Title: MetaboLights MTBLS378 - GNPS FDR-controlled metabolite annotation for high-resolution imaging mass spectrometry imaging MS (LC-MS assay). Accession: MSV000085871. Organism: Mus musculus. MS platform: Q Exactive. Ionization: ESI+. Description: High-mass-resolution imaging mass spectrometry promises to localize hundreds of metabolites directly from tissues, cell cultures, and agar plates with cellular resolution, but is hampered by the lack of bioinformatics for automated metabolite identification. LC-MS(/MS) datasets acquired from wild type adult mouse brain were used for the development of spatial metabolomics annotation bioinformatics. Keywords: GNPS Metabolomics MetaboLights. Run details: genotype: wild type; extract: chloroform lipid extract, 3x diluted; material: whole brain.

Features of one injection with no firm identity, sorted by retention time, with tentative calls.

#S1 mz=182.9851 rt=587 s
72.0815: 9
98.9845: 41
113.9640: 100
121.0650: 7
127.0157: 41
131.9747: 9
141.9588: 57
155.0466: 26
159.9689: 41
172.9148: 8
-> Likely inorganic or metal-containing ion.

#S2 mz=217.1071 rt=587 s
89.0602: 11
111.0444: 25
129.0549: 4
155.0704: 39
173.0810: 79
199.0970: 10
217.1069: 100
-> Tentatively Lactone G (AA-DEG), O=C1CCCCC(=O)OCCOCCO1 (C10H16O5, [M+H]+). A better scan would help confirm this.
Structure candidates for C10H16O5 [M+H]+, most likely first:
- Lactone G (AA-DEG), O=C1CCCCC(=O)OCCOCCO1 58%
- not listed 42%
Fragment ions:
- 89.0602 C4H9O2+
- 111.0444 C6H7O2+
- 129.0549 C6H9O3+ (loss of C4H8O2)
- 155.0704 C8H11O3+ (loss of C2H6O2)
- 173.0810 C8H13O4+ (loss of C2H4O)
- 199.0970 C10H15O4+ (loss of H2O)
- 217.1069 C10H17O5+ precursor

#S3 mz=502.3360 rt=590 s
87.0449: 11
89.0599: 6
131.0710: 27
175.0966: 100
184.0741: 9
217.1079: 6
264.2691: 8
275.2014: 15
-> Small ions: 131.0710 C6H11O3+, 89.0599 C4H9O2+. Candidate ion formulas, none certain: C24H49NNaO8+ 0.13.

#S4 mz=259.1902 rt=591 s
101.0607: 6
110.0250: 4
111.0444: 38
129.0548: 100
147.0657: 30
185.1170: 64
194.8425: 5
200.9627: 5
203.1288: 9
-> Likely dibutyladipate, CCCCOC(=O)CCCCC(=O)OCCCC (C14H26O4, [M+H]+).
Structure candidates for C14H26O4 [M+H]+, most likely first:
- dibutyladipate, CCCCOC(=O)CCCCC(=O)OCCCC 76%
- Diisobutyl adipate, CC(C)COC(=O)CCCCC(=O)OCC(C)C 6%
- not listed 18%
Fragment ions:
- 101.0607 C5H9O2+ (*C(=O)OCCCC)
- 111.0444 C6H7O2+
- 129.0548 C6H9O3+
- 147.0657 C6H11O4+
- 185.1170 C10H17O3+ (*C(=O)CCCCC(=O)OCCCC)

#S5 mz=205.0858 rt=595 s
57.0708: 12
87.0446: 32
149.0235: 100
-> Likely Monobutyl phthalate, CCCCOC(=O)c1ccccc1C(=O)O or a close isomer (C12H14O4, [M+H-H2O]+).
Structure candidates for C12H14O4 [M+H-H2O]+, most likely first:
- Monobutyl phthalate, CCCCOC(=O)c1ccccc1C(=O)O 33%
- not listed 67%
Fragment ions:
- 57.0708 C4H9+
- 87.0446 C4H7O2+
- 149.0235 C8H5O3+ (loss of C4H8)

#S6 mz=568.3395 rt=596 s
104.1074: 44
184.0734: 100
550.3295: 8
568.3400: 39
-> Probably LPC 22:6, C30H50NO7P, as [M+H]+.
Fragment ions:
- 104.1074 C5H14NO+
- 550.3295 C30H49NO6P+ (loss of H2O)
- 568.3400 C30H51NO7P+ precursor

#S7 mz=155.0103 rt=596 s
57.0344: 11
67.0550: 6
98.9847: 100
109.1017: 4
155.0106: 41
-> Ion formula C3H8O5P+; adduct and structure open. A better scan would help confirm this.
Structure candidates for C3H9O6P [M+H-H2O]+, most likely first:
- Glycerol 3-phosphate, O=P(O)(O)OCC(O)CO 30%
- not listed 70%
Fragment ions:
- 57.0344 C3H5O+ (loss of H3PO4)
- 98.9847 H4O4P+ (loss of C3H4O)
- 155.0106 C3H8O5P+ precursor

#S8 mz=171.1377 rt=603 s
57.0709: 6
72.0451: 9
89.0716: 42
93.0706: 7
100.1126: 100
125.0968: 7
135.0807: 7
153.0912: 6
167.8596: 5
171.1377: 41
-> Ion C10H19O2+, likely [M+H]+ of C10H18O2; structure open. Much of the strong signal is not assigned to this ion.

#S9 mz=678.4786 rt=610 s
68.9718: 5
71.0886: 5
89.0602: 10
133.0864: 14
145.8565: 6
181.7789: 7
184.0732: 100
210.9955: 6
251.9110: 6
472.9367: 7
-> Small ions: 133.0864 C6H13O3+, 89.0602 C4H9O2+.

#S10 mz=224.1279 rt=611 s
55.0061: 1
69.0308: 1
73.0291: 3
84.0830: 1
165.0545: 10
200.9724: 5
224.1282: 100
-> Ion formula probably C12H18NO3+.
Fragment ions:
- 73.0291 C3H5O2+
- 165.0545 C9H9O3+ (loss of C3H9N)
- 224.1282 C12H18NO3+ precursor

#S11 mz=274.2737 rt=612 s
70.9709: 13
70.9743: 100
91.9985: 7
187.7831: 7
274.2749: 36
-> Ion formula probably C16H36NO2+. Much of the strong signal is not assigned to this ion.

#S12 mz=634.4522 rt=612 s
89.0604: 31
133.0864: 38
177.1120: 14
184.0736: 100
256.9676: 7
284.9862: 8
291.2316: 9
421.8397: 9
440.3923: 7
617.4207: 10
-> Small ions: 133.0864 C6H13O3+, 89.0604 C4H9O2+.

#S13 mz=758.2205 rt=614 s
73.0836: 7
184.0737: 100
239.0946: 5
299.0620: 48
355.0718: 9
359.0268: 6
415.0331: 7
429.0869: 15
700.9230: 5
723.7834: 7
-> Likely siloxane background ion.

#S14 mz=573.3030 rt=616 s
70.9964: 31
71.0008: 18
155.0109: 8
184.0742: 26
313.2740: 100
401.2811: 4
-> Probably LPI 16:0, C25H49O12P, as [M+H]+.
Fragment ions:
- 155.0109 C3H8O5P+
- 313.2740 C19H37O3+
- 401.2811 C22H42O4P+

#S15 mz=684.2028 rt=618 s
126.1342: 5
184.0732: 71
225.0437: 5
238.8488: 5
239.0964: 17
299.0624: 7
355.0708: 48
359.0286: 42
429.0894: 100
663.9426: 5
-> Likely siloxane background ion.

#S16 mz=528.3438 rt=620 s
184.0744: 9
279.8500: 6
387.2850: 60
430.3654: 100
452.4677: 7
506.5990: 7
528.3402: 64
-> A weak lead: CerP 26:1;O2, C26H52NO6P, [M+Na]+. Another ion of the same compound would help confirm this.
Fragment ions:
- 430.3654 C26H49NNaO2+ (loss of H3PO4)
- 528.3402 C26H52NNaO6P+ precursor

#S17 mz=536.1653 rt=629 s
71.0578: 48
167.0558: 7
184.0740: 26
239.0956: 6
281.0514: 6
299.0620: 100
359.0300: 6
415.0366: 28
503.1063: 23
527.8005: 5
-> Likely siloxane background ion.

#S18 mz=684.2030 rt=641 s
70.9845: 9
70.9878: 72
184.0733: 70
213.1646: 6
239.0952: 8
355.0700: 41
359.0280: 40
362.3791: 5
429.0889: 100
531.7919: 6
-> Likely siloxane background ion.

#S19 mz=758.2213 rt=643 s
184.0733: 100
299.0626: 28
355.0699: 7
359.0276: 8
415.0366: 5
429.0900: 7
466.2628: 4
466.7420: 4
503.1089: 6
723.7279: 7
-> Likely siloxane background ion.

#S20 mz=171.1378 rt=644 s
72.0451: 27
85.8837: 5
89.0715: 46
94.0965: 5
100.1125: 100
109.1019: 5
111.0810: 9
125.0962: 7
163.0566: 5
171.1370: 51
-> Ion C10H19O2+, likely [M+H]+ of C10H18O2; structure open. Much of the strong signal is not assigned to this ion.

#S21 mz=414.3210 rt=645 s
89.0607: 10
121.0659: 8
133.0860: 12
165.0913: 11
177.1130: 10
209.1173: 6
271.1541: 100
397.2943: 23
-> Ion C23H44NO5+, likely [M+NH4]+ of C23H40O5; structure open.
Structure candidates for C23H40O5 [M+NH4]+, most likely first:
- CCCCCCC(C)(C)c1ccc(OCCOCCOCCOCCO)cc1 30%
- not listed 70%
Fragment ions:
- 165.0913 C10H13O2+
- 209.1173 C12H17O3+
- 271.1541 C14H23O5+
- 397.2943 C23H41O5+ (loss of NH3)

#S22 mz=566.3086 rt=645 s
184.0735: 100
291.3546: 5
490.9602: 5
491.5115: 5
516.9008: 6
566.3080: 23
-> Candidate ion formulas, none certain: C31H45NNaO7+ 0.13.

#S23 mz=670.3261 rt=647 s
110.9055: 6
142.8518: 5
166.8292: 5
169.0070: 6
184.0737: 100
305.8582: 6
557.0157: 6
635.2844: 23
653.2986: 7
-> No confident match or formula.

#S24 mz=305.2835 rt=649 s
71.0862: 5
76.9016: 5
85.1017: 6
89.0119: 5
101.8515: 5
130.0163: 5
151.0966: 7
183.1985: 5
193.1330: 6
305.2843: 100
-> Ion formula probably C21H37O+.

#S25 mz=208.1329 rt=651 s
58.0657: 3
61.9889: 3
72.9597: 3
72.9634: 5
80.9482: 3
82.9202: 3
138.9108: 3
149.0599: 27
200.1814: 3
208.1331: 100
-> Ion formula probably C12H18NO2+.
Fragment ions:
- 58.0657 C3H8N+
- 149.0599 C9H9O2+ (loss of C3H9N)
- 208.1331 C12H18NO2+ precursor

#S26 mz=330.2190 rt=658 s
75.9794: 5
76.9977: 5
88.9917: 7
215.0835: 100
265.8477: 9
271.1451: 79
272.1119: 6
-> Ion formula probably C17H33NO3P+. Another ion of the same compound would help confirm this.
Fragment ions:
- 215.0835 C10H16O3P+
- 271.1451 C14H24O3P+ (loss of C3H9N)

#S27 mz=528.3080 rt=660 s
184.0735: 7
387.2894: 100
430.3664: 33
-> Ion formula probably C27H47NO7P+. Likely class: Glycerophospholipids.
Fragment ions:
- 387.2894 C25H39O3+

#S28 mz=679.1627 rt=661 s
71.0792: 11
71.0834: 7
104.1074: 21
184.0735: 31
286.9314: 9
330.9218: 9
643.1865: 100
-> Mass differences fit HCl to 643.1865. Small ions: 104.1074 C5H14NO+.

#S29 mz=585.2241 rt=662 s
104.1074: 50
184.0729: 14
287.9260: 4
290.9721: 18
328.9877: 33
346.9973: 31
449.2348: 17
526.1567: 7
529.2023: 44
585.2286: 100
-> Small ions: 104.1074 C5H14NO+.

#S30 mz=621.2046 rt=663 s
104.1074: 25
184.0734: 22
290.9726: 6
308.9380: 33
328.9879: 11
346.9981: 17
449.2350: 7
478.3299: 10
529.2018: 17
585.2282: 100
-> Mass differences fit HCl to 585.2282. Small ions: 104.1074 C5H14NO+.

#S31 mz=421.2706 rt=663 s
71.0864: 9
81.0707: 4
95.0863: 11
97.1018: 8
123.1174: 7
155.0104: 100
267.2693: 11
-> Ion formula probably C21H42O6P+.
Structure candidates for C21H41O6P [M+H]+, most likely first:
- CPA(18:0/0:0), CCCCCCCCCCCCCCCCCC(=O)OCC1COP(=O)(O)O1 23%
- not listed 77%
Fragment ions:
- 71.0864 C5H11+
- 81.0707 C6H9+
- 95.0863 C7H11+
- 97.1018 C7H13+
- 123.1174 C9H15+
- 155.0104 C3H8O5P+
- 267.2693 C18H35O+

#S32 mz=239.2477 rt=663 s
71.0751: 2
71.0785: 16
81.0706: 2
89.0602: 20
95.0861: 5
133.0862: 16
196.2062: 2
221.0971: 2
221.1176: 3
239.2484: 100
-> Small ions: 95.0861 C7H11+, 81.0706 C6H9+.

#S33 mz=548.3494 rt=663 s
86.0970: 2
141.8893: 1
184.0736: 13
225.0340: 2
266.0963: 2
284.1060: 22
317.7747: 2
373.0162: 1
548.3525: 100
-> Small ions: 86.0970 C5H12N+. Candidate ion formulas, none certain: C31H51NO5P+ 0.29.

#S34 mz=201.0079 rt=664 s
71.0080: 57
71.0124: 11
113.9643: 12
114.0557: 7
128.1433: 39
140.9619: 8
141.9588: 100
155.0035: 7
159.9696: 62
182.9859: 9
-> Likely inorganic or metal-containing ion.
